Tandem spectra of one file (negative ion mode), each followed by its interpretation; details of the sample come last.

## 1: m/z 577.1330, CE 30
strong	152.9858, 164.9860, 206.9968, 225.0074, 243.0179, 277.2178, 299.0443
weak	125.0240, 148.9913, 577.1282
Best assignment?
Ranked ion formulas (unconfirmed): C26H29N2O9S2-, score 0.33. The spectrum may be mixed. RT = 6.7 min

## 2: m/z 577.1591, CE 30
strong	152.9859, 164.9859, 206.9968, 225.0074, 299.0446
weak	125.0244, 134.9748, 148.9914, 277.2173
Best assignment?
Ranked ion formulas (unconfirmed): C24H33O14S-, score 0.82. Under C24H33O14S-: assigned ions: 299.0446 C9H15O9S-, 277.2173 C18H29O2-, 225.0074 C6H9O7S-, 206.9968 C6H7O6S-, 164.9859 C4H5O5S-, 152.9859 C3H5O5S-, 148.9914 C4H5O4S-, 134.9748 C3H3O4S-, 125.0244 C6H5O3-. The spectrum may be mixed. RT = 6.9 min

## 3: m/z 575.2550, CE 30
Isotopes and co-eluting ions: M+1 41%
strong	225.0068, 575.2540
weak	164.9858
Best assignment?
Ion formula probably C27H43O11S-. (p = 0.82). RT = 6.3 min.
Annotated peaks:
  m/z 164.9858 C4H5O5S-
  m/z 225.0068 C6H9O7S-
  m/z 575.2540 C27H43O11S- precursor

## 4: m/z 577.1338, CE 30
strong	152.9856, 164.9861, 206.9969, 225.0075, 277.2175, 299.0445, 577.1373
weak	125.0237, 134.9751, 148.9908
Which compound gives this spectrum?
Ranked ion formulas (unconfirmed): C26H29N2O9S2-, score 0.10. The spectrum may be mixed. RT = 6.9 min

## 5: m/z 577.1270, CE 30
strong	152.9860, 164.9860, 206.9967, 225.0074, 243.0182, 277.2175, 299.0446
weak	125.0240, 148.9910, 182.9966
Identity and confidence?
Ranked ion formulas (unconfirmed): C23H29O15S-, score 0.34. The spectrum may be mixed. RT = 6.7 min

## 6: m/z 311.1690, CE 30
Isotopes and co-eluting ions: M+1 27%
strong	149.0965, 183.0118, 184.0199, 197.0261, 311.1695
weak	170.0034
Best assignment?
Tentatively 4-undecylbenzenesulfonic acid, CCCCCCCCCCCc1ccc(S(=O)(=O)O)cc1 or a related isomer (C17H28O3S, [M-H]-). Likely class: Benzene and substituted derivatives. (p = 0.56). RT = 7.0 min.
Annotated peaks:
  m/z 149.0965 C10H13O- (loss of C7H14O2S)
  m/z 183.0118 C8H7O3S- (loss of C9H20)
  m/z 184.0199 C8H8O3S-•
  m/z 311.1695 C17H27O3S- precursor
Structure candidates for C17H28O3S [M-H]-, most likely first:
  4-undecylbenzenesulfonic acid, CCCCCCCCCCCc1ccc(S(=O)(=O)O)cc1 (56%)
  4-undecan-3-ylbenzenesulfonic acid, CCCCCCCCC(CC)c1ccc(S(=O)(=O)O)cc1 (4%)
  none of these (40%)

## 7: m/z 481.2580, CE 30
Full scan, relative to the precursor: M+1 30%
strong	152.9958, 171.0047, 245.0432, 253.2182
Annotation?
A weak lead: LPG 16:1, C22H43O9P, [M-H]-. (p = 0.52). RT = 7.3 min.
Annotated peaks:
  m/z 152.9958 C3H6O5P-
  m/z 245.0432 C6H14O8P-
  m/z 253.2182 C16H29O2-

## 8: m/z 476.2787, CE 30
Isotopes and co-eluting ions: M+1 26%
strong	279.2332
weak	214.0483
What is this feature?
Ion C23H43NO7P-, likely [M-H]- of C23H44NO7P; structure open. Likely class: Glycerophospholipids. (p = 0.98). RT = 6.7 min.
Annotated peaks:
  m/z 279.2332 C18H31O2- (loss of C5H12NO5P)

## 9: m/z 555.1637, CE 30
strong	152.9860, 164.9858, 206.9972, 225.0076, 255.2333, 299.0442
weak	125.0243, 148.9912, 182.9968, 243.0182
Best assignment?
Ranked ion formulas (unconfirmed): C24H31N2O11S-, score 0.08. Fragments with one fitting formula: 125.0243 C6H5O3-. The spectrum may be mixed. RT = 7.4 min

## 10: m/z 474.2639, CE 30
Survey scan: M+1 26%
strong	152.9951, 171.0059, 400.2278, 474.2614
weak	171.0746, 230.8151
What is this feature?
Ion formula probably C23H41NO7P-. Likely class: Glycerophospholipids. (p = 0.78). RT = 6.8 min.
Annotated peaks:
  m/z 152.9951 C3H6O5P-
  m/z 171.0059 C3H8O6P-
  m/z 474.2614 C23H41NO7P- precursor

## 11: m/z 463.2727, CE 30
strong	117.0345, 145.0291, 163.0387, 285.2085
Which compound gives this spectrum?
Ion formula probably C26H39O7-. (p = 0.73). RT = 5.8 min.
Annotated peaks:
  m/z 117.0345 C8H5O-
  m/z 145.0291 C9H5O2-

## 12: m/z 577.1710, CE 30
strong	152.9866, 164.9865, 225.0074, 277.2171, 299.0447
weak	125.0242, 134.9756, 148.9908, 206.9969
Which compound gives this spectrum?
Ranked ion formulas (unconfirmed): C18H35N4O13P2-, score 0.10. The spectrum may be mixed. RT = 6.9 min

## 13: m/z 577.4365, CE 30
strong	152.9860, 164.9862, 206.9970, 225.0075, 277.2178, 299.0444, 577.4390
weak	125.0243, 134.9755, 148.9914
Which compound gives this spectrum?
Ranked ion formulas (unconfirmed): C30H62N2O6P-, score 0.09. Fragments with one fitting formula: 125.0243 C6H5O3-. The spectrum may be mixed. RT = 6.9 min

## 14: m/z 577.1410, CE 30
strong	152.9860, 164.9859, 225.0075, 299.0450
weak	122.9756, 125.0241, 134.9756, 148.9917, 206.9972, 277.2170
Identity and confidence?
Ranked ion formulas (unconfirmed): C27H29O12S-, score 0.35. The spectrum may be mixed. RT = 6.9 min

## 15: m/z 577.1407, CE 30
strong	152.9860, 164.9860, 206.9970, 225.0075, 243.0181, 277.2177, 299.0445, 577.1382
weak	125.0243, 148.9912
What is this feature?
Ranked ion formulas (unconfirmed): C27H29O12S-, score 0.41. Fragments with one fitting formula: 125.0243 C6H5O3-. The spectrum may be mixed. RT = 6.8 min

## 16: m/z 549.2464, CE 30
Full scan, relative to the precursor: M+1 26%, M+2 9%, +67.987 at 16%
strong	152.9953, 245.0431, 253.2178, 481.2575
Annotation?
Probably LPA 18:1, C21H41O7P, as [M+CF3COO]-. Another ion of the same compound would help confirm this. (p = 0.74). RT = 7.4 min.
Annotated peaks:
  m/z 253.2178 C16H29O2-

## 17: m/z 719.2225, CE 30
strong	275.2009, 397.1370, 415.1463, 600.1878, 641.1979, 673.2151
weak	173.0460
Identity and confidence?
Ranked ion formulas (unconfirmed): C45H36O7P-, score 0.24. Precursor loses CH2O2 to 673.2151. The spectrum may be mixed. RT = 6.0 min

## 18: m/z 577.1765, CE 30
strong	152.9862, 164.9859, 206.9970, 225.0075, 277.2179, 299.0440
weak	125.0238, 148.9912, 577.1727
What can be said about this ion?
Ranked ion formulas (unconfirmed): C28H33O11S-, score 0.74. Top candidate: [M-H]- of C28H34O11S. Under C28H33O11S-: peaks explained: 299.0440 C9H15O9S-, 225.0075 C6H9O7S-, 206.9970 C6H7O6S-, 164.9859 C4H5O5S-, 152.9862 C3H5O5S-, 148.9912 C4H5O4S-, 125.0238 C6H5O3-. The spectrum may be mixed. RT = 6.9 min

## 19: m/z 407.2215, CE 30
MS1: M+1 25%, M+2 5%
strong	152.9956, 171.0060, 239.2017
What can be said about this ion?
Probably LPA 16:1, C19H37O7P, as [M-H]-. (p = 0.83). RT = 7.3 min.
Annotated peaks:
  m/z 152.9956 C3H6O5P-
  m/z 171.0060 C3H8O6P-
  m/z 239.2017 C15H27O2- (loss of C4H9O5P)

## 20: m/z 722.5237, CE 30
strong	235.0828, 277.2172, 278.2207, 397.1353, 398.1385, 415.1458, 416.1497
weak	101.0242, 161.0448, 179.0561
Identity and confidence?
Reads as multiply charged ion. Another ion of the same compound would help confirm this. (p = 0.90) The spectrum may be mixed. RT = 6.4 min

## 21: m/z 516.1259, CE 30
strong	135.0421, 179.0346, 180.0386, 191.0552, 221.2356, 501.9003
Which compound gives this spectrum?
Tentatively 3,4-di-O-caffeoylquinic acid, O=C(C=Cc1ccc(O)c(O)c1)OC1CC(O)(C(=O)O)CC(O)C1OC(=O)C=Cc1ccc(O)c(O)c1 (C25H24O12, [M-H]-). The selected precursor is its M+1 isotope peak. (p = 0.66). RT = 5.9 min

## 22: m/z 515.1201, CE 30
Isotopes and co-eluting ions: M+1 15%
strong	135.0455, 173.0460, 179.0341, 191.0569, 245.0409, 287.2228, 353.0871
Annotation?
Tentatively 3,4-di-O-caffeoylquinic acid, O=C(C=Cc1ccc(O)c(O)c1)OC1CC(O)(C(=O)O)CC(O)C1OC(=O)C=Cc1ccc(O)c(O)c1 (C25H24O12, [M-H]-). Likely class: Organooxygen compounds. (p = 0.70). RT = 6.3 min.
Annotated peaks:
  m/z 135.0455 C8H7O2-
  m/z 173.0460 C7H9O5-
  m/z 179.0341 C9H7O4-
  m/z 353.0871 C16H17O9- (loss of C9H6O3)
Structure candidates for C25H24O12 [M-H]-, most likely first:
  3,4-di-O-caffeoylquinic acid, O=C(C=Cc1ccc(O)c(O)c1)OC1CC(O)(C(=O)O)CC(O)C1OC(=O)C=Cc1ccc(O)c(O)c1 (70%)
  Isochlorogenic acid A, O=C(C=Cc1ccc(O)c(O)c1)OC1CC(O)(C(=O)O)CC(OC(=O)C=Cc2ccc(O)c(O)c2)C1O (5%)
  none of these (25%)

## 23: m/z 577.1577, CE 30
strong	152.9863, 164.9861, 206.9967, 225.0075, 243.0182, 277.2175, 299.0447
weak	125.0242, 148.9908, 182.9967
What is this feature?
Ranked ion formulas (unconfirmed): C24H33O14S-, score 0.41. The spectrum may be mixed. RT = 6.7 min

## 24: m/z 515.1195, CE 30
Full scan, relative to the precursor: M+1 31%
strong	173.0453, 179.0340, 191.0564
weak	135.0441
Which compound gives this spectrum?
Tentatively 3,4-di-O-caffeoylquinic acid, O=C(C=Cc1ccc(O)c(O)c1)OC1CC(O)(C(=O)O)CC(O)C1OC(=O)C=Cc1ccc(O)c(O)c1 (C25H24O12, [M-H]-). Likely class: Organooxygen compounds. (p = 0.69). RT = 6.5 min.
Annotated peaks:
  m/z 135.0441 C8H7O2-
  m/z 173.0453 C7H9O5-
  m/z 179.0340 C9H7O4-
  m/z 191.0564 C7H11O6-
Structure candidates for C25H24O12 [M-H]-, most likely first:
  3,4-di-O-caffeoylquinic acid, O=C(C=Cc1ccc(O)c(O)c1)OC1CC(O)(C(=O)O)CC(O)C1OC(=O)C=Cc1ccc(O)c(O)c1 (69%)
  Isochlorogenic acid A, O=C(C=Cc1ccc(O)c(O)c1)OC1CC(O)(C(=O)O)CC(OC(=O)C=Cc2ccc(O)c(O)c2)C1O (5%)
  none of these (26%)

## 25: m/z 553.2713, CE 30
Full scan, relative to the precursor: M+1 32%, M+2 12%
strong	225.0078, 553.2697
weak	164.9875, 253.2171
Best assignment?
Tentatively CCCCCCC=CCCCCCCCC(=O)OC(CO)COC1OC(CS(=O)(=O)O)C(O)C(O)C1O or a related isomer (C25H46O11S, [M-H]-). Likely class: Glycerolipids. (p = 0.52). RT = 6.8 min.
Annotated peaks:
  m/z 225.0078 C6H9O7S-
  m/z 253.2171 C16H29O2-
  m/z 553.2697 C25H45O11S- precursor

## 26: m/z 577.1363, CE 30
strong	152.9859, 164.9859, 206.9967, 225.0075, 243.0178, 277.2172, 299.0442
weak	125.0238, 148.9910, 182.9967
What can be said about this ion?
Ranked ion formulas (unconfirmed): C27H29O12S-, score 0.26. The spectrum may be mixed. RT = 6.7 min

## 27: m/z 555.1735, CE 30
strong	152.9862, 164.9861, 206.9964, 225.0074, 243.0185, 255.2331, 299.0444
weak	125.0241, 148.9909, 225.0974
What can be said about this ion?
Ranked ion formulas (unconfirmed): C26H35O9S2-, score 0.16. The spectrum may be mixed. RT = 7.4 min

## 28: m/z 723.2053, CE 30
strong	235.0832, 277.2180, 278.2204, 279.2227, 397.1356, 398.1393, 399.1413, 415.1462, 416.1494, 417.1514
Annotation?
No confident match or formula. The spectrum may be mixed. RT = 6.4 min

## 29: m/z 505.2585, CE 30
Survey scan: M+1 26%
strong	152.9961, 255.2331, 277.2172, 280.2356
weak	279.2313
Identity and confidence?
A weak lead: LPG 18:3, C24H43O9P, [M-H]-. (p = 0.51). RT = 7.1 min.
Annotated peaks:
  m/z 152.9961 C3H6O5P-
  m/z 255.2331 C16H31O2-
  m/z 277.2172 C18H29O2-
  m/z 279.2313 C18H31O2-

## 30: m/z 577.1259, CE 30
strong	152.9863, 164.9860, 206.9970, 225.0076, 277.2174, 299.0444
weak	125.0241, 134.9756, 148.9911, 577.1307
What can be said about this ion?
Ranked ion formulas (unconfirmed): C23H29O15S-, score 0.56. Top candidate: [M-H]- of C23H30O15S. Under C23H29O15S-: main product ions: 299.0444 C9H15O9S-, 225.0076 C6H9O7S-, 206.9970 C6H7O6S-, 164.9860 C4H5O5S-, 152.9863 C3H5O5S-, 148.9911 C4H5O4S-, 134.9756 C3H3O4S-, 125.0241 C6H5O3-. The spectrum may be mixed. RT = 6.9 min

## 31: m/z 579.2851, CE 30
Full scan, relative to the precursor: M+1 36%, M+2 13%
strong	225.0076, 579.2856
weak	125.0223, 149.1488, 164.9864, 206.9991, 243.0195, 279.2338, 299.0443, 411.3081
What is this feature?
Probably SQMG 18:2, C27H48O11S, as [M-H]-. (p = 0.72). RT = 7.1 min.
Annotated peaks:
  m/z 164.9864 C4H5O5S-
  m/z 206.9991 C2H7O11-
  m/z 225.0076 C6H9O7S-
  m/z 279.2338 C18H31O2-
  m/z 299.0443 C9H15O9S-
  m/z 579.2856 C27H47O11S- precursor

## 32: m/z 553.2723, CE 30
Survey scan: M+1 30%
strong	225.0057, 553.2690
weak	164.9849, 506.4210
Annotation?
Ion formula C25H45O11S-; adduct and structure open. A better scan would help confirm this. RT = 7.0 min

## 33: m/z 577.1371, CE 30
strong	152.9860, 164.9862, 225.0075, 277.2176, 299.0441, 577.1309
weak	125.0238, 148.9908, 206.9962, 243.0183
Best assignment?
Ranked ion formulas (unconfirmed): C27H29O12S-, score 0.29. The spectrum may be mixed. RT = 6.7 min

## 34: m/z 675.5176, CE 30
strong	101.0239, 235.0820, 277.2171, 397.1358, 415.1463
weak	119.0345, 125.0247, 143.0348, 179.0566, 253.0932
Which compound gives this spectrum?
Fragments with one fitting formula: 125.0247 C6H5O3-, 101.0239 C4H5O3-. The spectrum may be mixed. RT = 6.2 min

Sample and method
Species: Ipomoea batatas
Acquired on: Shimadzu LCMS-9030
Method: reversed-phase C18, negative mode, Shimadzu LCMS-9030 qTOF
Extract: 80% methanol
Material: leaves
Strain: Jane
Run details: number: 1; sample source: leaves Biological Replication
Dataset: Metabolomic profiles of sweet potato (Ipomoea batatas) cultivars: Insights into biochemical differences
